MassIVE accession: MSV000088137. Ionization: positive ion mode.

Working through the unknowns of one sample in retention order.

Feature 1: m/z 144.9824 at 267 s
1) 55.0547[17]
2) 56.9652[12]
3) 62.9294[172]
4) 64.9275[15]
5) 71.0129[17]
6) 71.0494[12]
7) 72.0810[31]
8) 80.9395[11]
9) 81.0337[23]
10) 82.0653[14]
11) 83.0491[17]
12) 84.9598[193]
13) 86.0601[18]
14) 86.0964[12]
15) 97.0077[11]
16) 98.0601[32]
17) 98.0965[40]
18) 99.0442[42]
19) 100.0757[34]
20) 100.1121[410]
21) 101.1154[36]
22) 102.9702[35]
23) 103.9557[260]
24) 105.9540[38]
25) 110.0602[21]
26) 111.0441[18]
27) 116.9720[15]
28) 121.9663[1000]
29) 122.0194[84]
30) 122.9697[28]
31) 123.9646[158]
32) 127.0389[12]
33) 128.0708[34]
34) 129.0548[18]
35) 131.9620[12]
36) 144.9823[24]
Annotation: Likely inorganic or metal-containing ion. This scan alone may not settle the call. (p = 0.78)

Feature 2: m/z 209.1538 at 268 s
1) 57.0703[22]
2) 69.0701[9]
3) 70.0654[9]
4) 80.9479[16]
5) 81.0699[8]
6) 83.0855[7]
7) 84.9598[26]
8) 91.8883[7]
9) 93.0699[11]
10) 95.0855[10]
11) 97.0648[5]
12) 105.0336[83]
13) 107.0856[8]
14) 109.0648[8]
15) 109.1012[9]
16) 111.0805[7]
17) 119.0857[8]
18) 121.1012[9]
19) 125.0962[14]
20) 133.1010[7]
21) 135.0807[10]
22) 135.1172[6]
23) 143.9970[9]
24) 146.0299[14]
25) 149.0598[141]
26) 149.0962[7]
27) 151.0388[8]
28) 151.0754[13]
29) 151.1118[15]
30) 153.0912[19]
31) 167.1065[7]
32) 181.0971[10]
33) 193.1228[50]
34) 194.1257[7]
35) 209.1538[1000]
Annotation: Tentative composition C13H21O2+.

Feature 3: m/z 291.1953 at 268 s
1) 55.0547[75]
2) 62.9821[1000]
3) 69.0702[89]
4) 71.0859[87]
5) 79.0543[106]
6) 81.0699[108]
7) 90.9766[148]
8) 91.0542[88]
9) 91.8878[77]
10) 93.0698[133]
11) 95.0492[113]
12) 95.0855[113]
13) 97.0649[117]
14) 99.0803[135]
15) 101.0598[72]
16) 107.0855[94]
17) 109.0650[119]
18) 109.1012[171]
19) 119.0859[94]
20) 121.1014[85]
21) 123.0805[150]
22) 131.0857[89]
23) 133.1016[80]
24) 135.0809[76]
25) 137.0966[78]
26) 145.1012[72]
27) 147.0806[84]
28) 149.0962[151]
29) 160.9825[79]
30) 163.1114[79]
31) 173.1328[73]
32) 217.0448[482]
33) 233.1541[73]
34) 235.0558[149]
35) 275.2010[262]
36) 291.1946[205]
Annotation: Ion formula C18H27O3+; adduct and structure open.

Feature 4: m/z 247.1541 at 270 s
1) 57.0703[179] = C4H9+
2) 71.0130[226] = C3H3O2+
3) 89.0233[1000] = C3H5O3+
4) 90.0267[35]
5) 124.0872[198]
6) 125.0905[13]
7) 145.0861[87] = C7H13O3+
Annotation: [M+H]+ of C12H22O5; best candidate, uncertain: dibutyl (s)-malate, CCCCOC(=O)CC(O)C(=O)OCCCC. (p = 0.67).
Chance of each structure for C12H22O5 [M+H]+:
dibutyl (s)-malate, CCCCOC(=O)CC(O)C(=O)OCCCC: 0.67
none of these: 0.33

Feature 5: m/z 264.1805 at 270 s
1) 57.0703[121] = C4H9+ (*CCCC)
2) 71.0130[166] = C3H3O2+
3) 89.0233[1000] = C3H5O3+
4) 90.0267[36]
5) 107.0856[11]
6) 122.0716[10]
7) 135.0806[45] = C9H11O+
8) 145.0861[220] = C7H13O3+
9) 146.0896[17]
10) 187.1123[12]
11) 191.0919[13]
12) 247.1331[16]
13) 247.1537[21]
Annotation: [M+NH4]+ of C12H22O5, probably dibutyl (s)-malate, CCCCOC(=O)CC(O)C(=O)OCCCC. (p = 0.73).
Chance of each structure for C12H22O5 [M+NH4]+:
dibutyl (s)-malate, CCCCOC(=O)CC(O)C(=O)OCCCC: 0.73
none of these: 0.27

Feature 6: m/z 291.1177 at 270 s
1) 62.9821[250]
2) 67.0546[33] = C5H7+
3) 79.0544[36] = C6H7+
4) 81.0700[25] = C6H9+
5) 83.0491[14] = C5H7O+
6) 85.0648[15] = C5H9O+
7) 90.9766[14]
8) 93.0700[22] = C7H9+
9) 95.0855[29] = C7H11+
10) 99.0804[21] = C6H11O+
11) 107.0490[16] = C7H7O+
12) 107.0856[21] = C8H11+
13) 109.1013[37] = C8H13+
14) 111.0804[15] = C7H11O+
15) 119.0858[27] = C9H11+
16) 121.1013[17] = C9H13+
17) 123.0805[30] = C8H11O+
18) 125.0962[27] = C8H13O+
19) 131.0857[15] = C10H11+
20) 133.1012[15] = C10H13+
21) 137.0965[19] = C9H13O+
22) 145.1013[16]
23) 147.1172[17]
24) 149.0599[18] = C9H9O2+
25) 149.0963[17] = C10H13O+
26) 160.9821[14]
27) 163.1118[24]
28) 168.1017[14] = C9H14NO2+
29) 169.0863[16] = C9H13O3+
30) 191.1437[18]
31) 217.0448[191] = C7H9N2O6+
32) 235.0555[33] = C7H11N2O7+
33) 245.1904[14]
34) 273.1848[15]
35) 275.2001[27]
36) 291.1178[1000] = C11H19N2O7+ (precursor)
Annotation: Tentative composition C11H19N2O7+. The call may need more than this one scan. (p = 0.59).
Chance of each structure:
Chrysopine, NC(=O)CCC1NCC2(OCC(O)C(O)C2O)OC1=O as [M+H]+: 0.14
NC(=O)CCC(NCC(=O)C(O)C(O)C(O)CO)C(=O)O as [M+H-H2O]+: 0.11
none of these: 0.75

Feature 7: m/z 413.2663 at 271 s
1) 64.9777[11]
2) 69.0702[19] = C5H9+
3) 81.0701[23] = C6H9+
4) 83.0856[11] = C6H11+
5) 85.0648[10] = C5H9O+
6) 90.9765[18]
7) 91.8880[16]
8) 95.0854[24] = C7H11+
9) 111.1169[12] = C8H15+
10) 119.0856[123] = C9H11+
11) 119.0894[17]
12) 123.0419[21] = C5H8NaO2+
13) 123.1171[12] = C9H15+
14) 167.1064[12] = C10H15O2+
15) 173.0606[12] = C11H9O2+
16) 180.1601[10]
17) 209.0789[17] = C9H14NaO4+
18) 230.9214[13]
19) 263.2367[13] = C18H31O+
20) 299.2574[24] = C18H35O3+
21) 331.6582[12]
22) 343.2257[13]
23) 361.2375[14] = C22H33O4+
24) 379.2486[15]
25) 413.2662[1000] = C24H38NaO4+ (precursor)
Annotation: Tentative composition C24H38NaO4+. (p = 0.61)

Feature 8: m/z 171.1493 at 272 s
1) 55.0547[232] = C4H7+
2) 57.0703[120] = C4H9+
3) 60.0448[116] = C2H6NO+
4) 67.0546[125] = C5H7+
5) 69.0702[169] = C5H9+
6) 72.0447[454] = C3H6NO+
7) 83.0856[291] = C6H11+
8) 84.0445[139] = C4H6NO+
9) 86.0965[99] = C5H12N+
10) 88.9526[507]
11) 89.0710[841] = C3H9N2O+
12) 89.9399[102]
13) 91.8881[148]
14) 93.0699[178] = C7H9+
15) 97.1013[128] = C7H13+
16) 100.1121[796] = C6H14N+
17) 102.0915[116] = C5H12NO+
18) 107.0855[94] = C8H11+
19) 107.9504[109]
20) 109.1013[141] = C8H13+
21) 111.0442[96]
22) 111.0805[427] = C7H11O+
23) 113.0598[95]
24) 122.0194[97]
25) 125.0963[315] = C8H13O+
26) 126.0918[133] = C7H12NO+
27) 130.0503[141]
28) 130.9667[366]
29) 131.9302[135]
30) 148.0186[128]
31) 148.0274[123]
32) 148.9772[411]
33) 149.9406[165]
34) 150.0143[356]
35) 153.0911[99]
36) 171.1493[1000] = C9H19N2O+ (precursor)
Annotation: C9H19N2O+; most likely C9H18N2O as [M+H]+. No structure assigned. (p = 0.74)

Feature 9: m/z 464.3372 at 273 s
1) 65.0281[36]
2) 65.9003[38]
3) 67.0546[48] = C5H7+
4) 95.0856[96] = C7H11+
5) 96.9635[43]
6) 107.0857[57] = C8H11+
7) 109.1013[128] = C8H13+
8) 141.1033[52]
9) 143.0853[59] = C11H11+
10) 147.1173[84] = C11H15+
11) 164.8717[53]
12) 213.1644[47] = C16H21+
13) 252.0496[48]
14) 261.2887[49]
15) 263.3164[60]
16) 267.1747[66]
17) 273.1856[55] = C18H25O2+
18) 286.1923[87]
19) 360.3170[50]
20) 393.2793[93] = C27H37O2+
21) 403.2949[59]
22) 411.2898[199] = C27H39O3+
23) 412.2920[59]
24) 413.3047[90]
25) 429.3000[1000] = C27H41O4+
26) 430.3037[296]
Annotation: C27H46NO5+; most likely C27H42O5 as [M+NH4]+. No structure assigned. Likely class: Steroids and steroid derivatives. (p = 0.71)

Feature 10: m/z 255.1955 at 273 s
1) 67.0547[113] = C5H7+
2) 69.0702[264] = C5H9+
3) 81.0700[228] = C6H9+
4) 83.0856[226] = C6H11+
5) 85.0649[133] = C5H9O+
6) 89.0598[129]
7) 95.0856[492] = C7H11+
8) 97.0649[151] = C6H9O+
9) 105.0701[113] = C8H9+
10) 107.0856[491] = C8H11+
11) 109.1013[643] = C8H13+
12) 111.0442[125] = C6H7O2+
13) 113.0598[211] = C6H9O2+
14) 119.0857[144] = C9H11+
15) 121.1013[498] = C9H13+
16) 123.0443[193] = C7H7O2+
17) 123.0806[185] = C8H11O+
18) 123.1170[137] = C9H15+
19) 127.1120[116] = C8H15O+
20) 133.0860[121]
21) 135.1172[271] = C10H15+
22) 137.0965[408] = C9H13O+
23) 139.1120[117] = C9H15O+
24) 151.1120[202] = C10H15O+
25) 159.1169[196] = C12H15+
26) 161.1327[197] = C12H17+
27) 163.0754[133]
28) 167.0856[640]
29) 177.1642[198] = C13H21+
30) 179.1434[228] = C12H19O+
31) 186.9124[170]
32) 191.1797[506] = C14H23+
33) 201.1645[151] = C15H21+
34) 219.1746[462] = C15H23O+
35) 237.1850[1000] = C15H25O2+
36) 238.1883[163]
Annotation: C15H27O3+; most likely C15H26O3 as [M+H]+. No structure assigned. (p = 0.88)

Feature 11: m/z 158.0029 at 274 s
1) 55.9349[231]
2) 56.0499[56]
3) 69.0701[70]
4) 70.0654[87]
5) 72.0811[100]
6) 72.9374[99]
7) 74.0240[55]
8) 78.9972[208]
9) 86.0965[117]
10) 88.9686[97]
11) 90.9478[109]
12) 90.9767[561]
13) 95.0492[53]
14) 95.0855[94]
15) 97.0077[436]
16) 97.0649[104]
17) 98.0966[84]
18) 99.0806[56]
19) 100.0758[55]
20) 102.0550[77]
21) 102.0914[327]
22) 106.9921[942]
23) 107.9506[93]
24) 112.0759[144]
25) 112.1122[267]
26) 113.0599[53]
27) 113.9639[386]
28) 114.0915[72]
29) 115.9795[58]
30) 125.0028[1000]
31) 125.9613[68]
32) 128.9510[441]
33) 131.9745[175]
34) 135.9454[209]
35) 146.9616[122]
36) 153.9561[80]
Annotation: Formula: undetermined. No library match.

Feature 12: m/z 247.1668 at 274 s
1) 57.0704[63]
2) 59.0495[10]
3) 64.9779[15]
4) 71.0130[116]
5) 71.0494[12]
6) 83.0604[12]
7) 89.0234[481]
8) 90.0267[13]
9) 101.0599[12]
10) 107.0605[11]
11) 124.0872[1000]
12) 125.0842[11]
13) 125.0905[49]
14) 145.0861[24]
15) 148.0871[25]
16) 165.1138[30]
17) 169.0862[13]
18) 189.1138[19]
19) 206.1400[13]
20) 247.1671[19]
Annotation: Ion formula C14H24NaO2+; adduct and structure open. This ion alone may not settle the call.

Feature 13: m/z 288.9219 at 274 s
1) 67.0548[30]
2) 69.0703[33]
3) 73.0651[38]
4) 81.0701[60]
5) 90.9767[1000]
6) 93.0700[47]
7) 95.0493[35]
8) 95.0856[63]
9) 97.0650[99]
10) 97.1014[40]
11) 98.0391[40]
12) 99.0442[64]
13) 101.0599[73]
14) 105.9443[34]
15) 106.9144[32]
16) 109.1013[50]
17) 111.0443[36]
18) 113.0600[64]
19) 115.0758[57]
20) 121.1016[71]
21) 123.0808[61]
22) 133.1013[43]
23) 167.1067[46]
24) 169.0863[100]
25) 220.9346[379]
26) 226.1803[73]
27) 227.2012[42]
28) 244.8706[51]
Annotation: By mass alone: 81.0701 C6H9+. Formula: undetermined. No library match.

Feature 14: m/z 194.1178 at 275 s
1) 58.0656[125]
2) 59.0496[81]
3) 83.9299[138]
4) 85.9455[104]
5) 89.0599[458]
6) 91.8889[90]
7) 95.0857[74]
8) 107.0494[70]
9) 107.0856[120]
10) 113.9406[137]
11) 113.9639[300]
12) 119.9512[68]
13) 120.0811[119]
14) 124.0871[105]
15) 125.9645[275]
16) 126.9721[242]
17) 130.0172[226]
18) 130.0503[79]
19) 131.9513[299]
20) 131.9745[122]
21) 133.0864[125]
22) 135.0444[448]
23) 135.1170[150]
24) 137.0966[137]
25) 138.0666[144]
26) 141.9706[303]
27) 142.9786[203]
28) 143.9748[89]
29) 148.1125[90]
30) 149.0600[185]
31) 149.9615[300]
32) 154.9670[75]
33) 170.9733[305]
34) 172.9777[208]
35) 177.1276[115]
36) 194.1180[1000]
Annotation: Tentative composition C11H16NO2+. This scan alone may not settle the call. Some main peaks are unassigned, so the spectrum may be mixed.

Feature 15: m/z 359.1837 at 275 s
1) 55.0548[43] = C4H7+
2) 57.0704[47] = C4H9+
3) 62.0710[43]
4) 67.0546[59] = C5H7+
5) 77.0907[45]
6) 81.0699[57] = C6H9+
7) 90.9766[67]
8) 91.0542[52] = C7H7+
9) 93.0701[81] = C7H9+
10) 95.0857[82] = C7H11+
11) 97.1013[55] = C7H13+
12) 105.9962[47]
13) 109.0649[63] = C7H9O+
14) 121.1012[66] = C9H13+
15) 123.0807[63] = C8H11O+
16) 137.0965[58] = C9H13O+
17) 163.0753[115] = C10H11O2+
18) 173.9657[55]
19) 201.8957[48]
20) 359.1830[1000] = C19H28NaO5+ (precursor)
Annotation: Tentative composition C19H28NaO5+. This ion alone may not settle the call. (p = 0.73)

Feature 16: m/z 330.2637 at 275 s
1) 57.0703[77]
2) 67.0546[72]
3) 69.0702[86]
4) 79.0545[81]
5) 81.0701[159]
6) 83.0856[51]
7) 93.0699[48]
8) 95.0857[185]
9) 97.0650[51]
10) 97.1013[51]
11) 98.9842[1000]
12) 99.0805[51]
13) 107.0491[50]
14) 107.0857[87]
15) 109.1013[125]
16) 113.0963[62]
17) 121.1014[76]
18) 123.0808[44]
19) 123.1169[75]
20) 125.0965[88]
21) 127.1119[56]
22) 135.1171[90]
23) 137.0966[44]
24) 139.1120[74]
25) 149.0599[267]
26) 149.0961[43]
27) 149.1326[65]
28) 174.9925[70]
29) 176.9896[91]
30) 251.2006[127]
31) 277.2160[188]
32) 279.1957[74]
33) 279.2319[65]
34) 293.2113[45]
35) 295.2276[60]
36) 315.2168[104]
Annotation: C18H36NO4+; most likely C18H32O4 as [M+NH4]+. No structure assigned. Some main peaks are unassigned, so the spectrum may be mixed.
